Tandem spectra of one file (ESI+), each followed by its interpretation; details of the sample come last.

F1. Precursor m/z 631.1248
175.021	999
327.059	244
193.030	238
260.065	142
497.673	105
473.936	96
550.082	87
155.042	84
313.973	84
327.032	84
267.039	78
322.948	75
328.136	75
470.117	75
277.783	73
382.029	73
226.014	70
602.026	70
478.466	67
121.101	64 (C9H13+)
599.905	64
622.040	61
ID: Tentative composition C27H28NaO16+. Observed at 34 s.

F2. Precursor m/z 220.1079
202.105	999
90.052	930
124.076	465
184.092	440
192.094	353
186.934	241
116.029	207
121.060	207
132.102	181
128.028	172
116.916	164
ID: Small ions: 124.076 C7H10NO+, 90.052 C3H8NO2+. Observed at 95 s.

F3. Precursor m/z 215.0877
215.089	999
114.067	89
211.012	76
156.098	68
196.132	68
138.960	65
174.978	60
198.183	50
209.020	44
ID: Tentative composition C8H16NaO5+. A better scan would help confirm this. Observed at 138 s.

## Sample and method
Organism or sample type: Homo sapiens
Instrument: maXis
Study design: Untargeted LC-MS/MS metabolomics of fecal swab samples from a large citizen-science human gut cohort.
Material: feces
Clinical group: unhealthy (not otherwise specified)
Extract: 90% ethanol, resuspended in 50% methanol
Project: AmericanGut3K dataset
Keywords: Fecal
Accession: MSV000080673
